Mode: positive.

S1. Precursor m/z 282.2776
81.0699 <15> | 83.0859 <12> | 95.0848 <54> C7H11+ | 97.0667 <14> | 97.1008 <78> C7H13+ | 100.0765 <14> | 103.0756 <30> | 109.1001 <47> C8H13+ | 111.0813 <17> C7H11O+ | 111.1162 <52> C8H15+ | 114.0903 <24> C6H12NO+ | 121.0939 <13> | 123.1140 <31> | 125.1338 <20> | 128.1098 <22> | 135.1181 <22> | 137.1331 <18> C10H17+ | 149.1341 <11> | 153.1262 <13> | 163.1506 <16> | 165.1613 <11> | 167.1419 <16> | 177.1777 <16> | 198.1843 <21> C12H24NO+ (loss of C6H12) | 207.2130 <31> | 219.2110 <38> C16H27+ (loss of C2H9NO) | 223.2023 <12> | 225.2204 <60> C15H29O+ (loss of C3H7N) | 226.2219 <14> | 237.2219 <69> C16H29O+ (loss of C2H7N) | 243.2303 <424> | 247.2428 <63> C18H31+ (loss of H2O + NH3) | 261.2416 <98> | 265.2507 <111> C18H33O+ (loss of NH3) | 266.2530 <19> | 282.2786 <999> precursor
Result: Composition C18H36NO+; not identified further. Eluted at 7.2 min.

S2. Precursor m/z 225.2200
81.0702 <286> C6H9+ | 85.0641 <122> C5H9O+ | 93.0701 <76> C7H9+ | 95.0847 <999> C7H11+ | 96.0865 <99> | 97.1012 <565> C7H13+ | 98.1066 <45> | 99.0792 <41> C6H11O+ | 109.0999 <631> C8H13+ | 110.1014 <31> | 111.1149 <265> | 112.1220 <66> | 121.0959 <53> | 123.1122 <252> | 125.1334 <218> C9H17+ | 127.1440 <24> | 135.1212 <63> | 137.1308 <158> | 138.1376 <74> | 139.1455 <64> | 151.1442 <277> | 161.1324 <47> | 162.1387 <53> | 165.1259 <65> | 165.1629 <46> C12H21+ (loss of C3H8O) | 177.1654 <37> | 179.0472 <35> | 200.9647 <18> | 207.2083 <523> | 208.2117 <156> | 225.2196 <439> precursor
Result: Composition C15H29O+; not identified further. This scan alone may not settle the call. Eluted at 7.3 min.

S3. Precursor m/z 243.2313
85.1001 <20> C6H13+ | 97.0618 <11> | 99.1168 <10> C7H15+ | 101.0605 <30> C5H9O2+ | 107.0842 <16> C8H11+ | 117.0921 <16> C6H13O2+ | 121.1008 <10> C9H13+ | 123.1187 <12> | 125.0994 <14> | 125.1296 <10> | 135.1168 <9> | 139.1111 <14> | 140.1139 <10> | 163.1476 <12> C12H19+ (loss of C3H12O2) | 167.1386 <11> | 172.1457 <10> | 181.1944 <18> C13H25+ (loss of C2H6O2) | 187.1690 <12> C11H23O2+ (loss of C4H8) | 191.1785 <13> C14H23+ (loss of CH8O2) | 201.1601 <15> | 205.1976 <9> | 206.2034 <7> | 209.1868 <11> | 223.2049 <21> | 243.2330 <999> precursor
Result: C15H31O2+; most likely C15H30O2 as [M+H]+. No structure assigned. Eluted at 7.3 min.
Structure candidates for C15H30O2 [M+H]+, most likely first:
  Methyl tetradecanoate, CCCCCCCCCCCCCC(=O)OC: 0.38
  Tridecyl acetate, CCCCCCCCCCCCCOC(C)=O: 0.07
  other: 0.55

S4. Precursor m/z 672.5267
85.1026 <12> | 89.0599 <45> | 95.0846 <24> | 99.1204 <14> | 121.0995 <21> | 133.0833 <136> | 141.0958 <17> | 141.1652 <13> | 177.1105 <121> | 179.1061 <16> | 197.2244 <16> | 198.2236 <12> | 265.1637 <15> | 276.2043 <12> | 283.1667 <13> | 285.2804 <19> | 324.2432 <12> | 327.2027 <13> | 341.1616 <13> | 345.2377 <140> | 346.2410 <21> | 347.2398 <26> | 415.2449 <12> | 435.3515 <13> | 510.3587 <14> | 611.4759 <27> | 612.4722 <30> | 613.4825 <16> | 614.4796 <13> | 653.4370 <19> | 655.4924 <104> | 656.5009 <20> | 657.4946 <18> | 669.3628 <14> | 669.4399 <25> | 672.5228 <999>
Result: Ion formula probably C34H74NO11+. This scan alone may not settle the call. Eluted at 7.3 min.

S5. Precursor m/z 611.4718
89.0596 <122> C4H9O2+ | 111.1154 <57> C8H15+ | 117.0898 <131> C6H13O2+ | 123.1183 <38> | 133.0849 <362> C6H13O3+ | 145.1035 <40> | 176.1082 <37> | 177.1123 <280> C8H17O4+ | 178.1177 <54> | 189.1250 <42> | 221.1428 <71> | 243.2059 <42> | 265.1641 <70> C12H25O6+ | 266.1968 <42> | 269.2467 <82> C17H33O2+ | 283.1751 <81> C12H27O7+ | 283.2623 <123> C18H35O2+ | 285.2802 <232> C18H37O2+ | 286.2802 <87> | 293.1973 <75> C14H29O6+ | 295.2118 <50> C14H31O6+ | 309.1844 <49> | 327.2025 <56> C14H31O8+ | 329.3017 <188> | 330.3077 <38> | 331.1834 <49> | 345.2496 <52> | 353.2211 <52> | 415.2555 <272> C18H39O10+ | 415.3718 <40> | 416.2584 <49> | 435.3736 <44> | 568.4532 <39> | 608.4017 <50> | 609.4090 <112> | 611.4772 <999> precursor
Result: C32H67O10+; most likely C32H66O10 as [M+H]+. No structure assigned. Eluted at 7.3 min.
Structure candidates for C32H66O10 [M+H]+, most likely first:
  CCCCCCCCCCCCCCOCCOCCOCCOCCOCCOCCOCCOCCOCCO: 0.38
  CC(C)(C)OCCCCCCCCCCCCOCCOCCOCCOCCOCCOCCOCCOCCO: 0.09
  CCCCCCCCCCCCOCCCCOCCOCCOCCOCCOCCOCCOCCOCCO: 0.05
  CCCCCCCCCCCCOCCC(C)OCCOCCOCCOCCOCCOCCOCCOCCO: 0.04
  CCCCCCCCCCCCOCC(CC)OCCOCCOCCOCCOCCOCCOCCOCCO: 0.04
  other: 0.40

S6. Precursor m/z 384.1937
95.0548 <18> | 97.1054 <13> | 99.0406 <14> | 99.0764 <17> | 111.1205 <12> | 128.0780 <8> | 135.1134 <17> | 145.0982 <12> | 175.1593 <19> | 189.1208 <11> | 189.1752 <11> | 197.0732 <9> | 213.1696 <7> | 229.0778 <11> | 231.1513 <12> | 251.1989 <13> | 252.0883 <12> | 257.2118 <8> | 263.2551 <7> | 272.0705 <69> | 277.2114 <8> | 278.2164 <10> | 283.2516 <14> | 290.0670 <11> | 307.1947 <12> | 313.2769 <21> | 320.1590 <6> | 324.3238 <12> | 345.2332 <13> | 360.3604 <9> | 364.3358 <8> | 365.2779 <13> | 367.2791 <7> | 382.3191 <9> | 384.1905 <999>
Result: Composition C24H27NNaO2+; not identified further. Another ion of the same compound would help confirm this. Eluted at 7.3 min.

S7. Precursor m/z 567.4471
89.0596 <284> C4H9O2+ | 97.0990 <76> | 111.1160 <115> C8H15+ | 123.0808 <47> C8H11O+ | 127.1495 <47> | 133.0864 <405> C6H13O3+ | 161.1124 <69> | 171.1168 <59> C13H15+ | 177.1104 <363> C8H17O4+ | 179.1198 <52> | 197.2284 <117> | 221.1424 <174> | 222.1431 <99> | 239.1442 <80> C17H19O+ | 255.1491 <56> | 265.1615 <144> | 267.1780 <49> C12H27O6+ | 269.2580 <61> | 283.2611 <67> C18H35O2+ | 285.2782 <202> C18H37O2+ | 289.1810 <49> C18H25O3+ | 295.1999 <69> | 309.1818 <70> | 309.2047 <83> C18H29O4+ | 327.2006 <142> C14H31O8+ | 329.2986 <114> | 371.2252 <359> C16H35O9+ | 372.2196 <61> | 479.4048 <63> | 507.3595 <53> | 511.3372 <57> | 523.4147 <61> | 524.4127 <64> | 565.3766 <105> | 565.4208 <99> | 567.4470 <999> precursor
Result: Ion formula probably C30H63O9+. Eluted at 7.3 min.
Structure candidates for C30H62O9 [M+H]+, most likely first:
  CCCCCCCCCCCCCCOCCOCCOCCOCCOCCOCCOCCOCCO: 0.38
  CC(C)(C)OCCCCCCCCCCCCOCCOCCOCCOCCOCCOCCOCCO: 0.05
  CCCCCCCCOCCOCCOCCOCCOCCOCCOCCOOCCCCCCCC: 0.03
  other: 0.54

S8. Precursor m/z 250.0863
95.0818 <14> | 105.0339 <74> C7H5O+ | 113.0934 <16> | 117.0897 <20> | 119.0853 <16> | 127.1186 <12> | 130.0395 <13> | 149.1328 <55> | 157.0336 <21> | 166.0678 <15> | 167.1437 <45> | 175.0545 <10> | 176.0617 <73> | 177.0717 <33> | 178.0744 <18> | 183.0838 <10> | 203.0738 <47> | 204.0795 <227> C15H10N+ (loss of CH2O2) | 205.0848 <44> | 206.0907 <20> | 207.0768 <35> | 207.0987 <10> | 221.2260 <16> | 222.0939 <27> | 231.2113 <127> | 232.0764 <999> C16H10NO+ (loss of H2O) | 232.2121 <17> | 233.0796 <180> | 234.0896 <10> | 247.2326 <11> | 250.0853 <754> precursor
Result: Ion formula probably C16H12NO2+. This scan alone may not settle the call. Eluted at 7.3 min.

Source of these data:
Sample origin: Homo sapiens
MS platform: maXis
Study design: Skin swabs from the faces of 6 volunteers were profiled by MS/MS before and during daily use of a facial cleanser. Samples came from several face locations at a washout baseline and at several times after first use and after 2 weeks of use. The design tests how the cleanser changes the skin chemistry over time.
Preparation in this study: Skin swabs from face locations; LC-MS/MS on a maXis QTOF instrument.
Treatment: Colgate facial cleanser
Time: day 1, 8 hours after first use
Material: facial skin swab
Title: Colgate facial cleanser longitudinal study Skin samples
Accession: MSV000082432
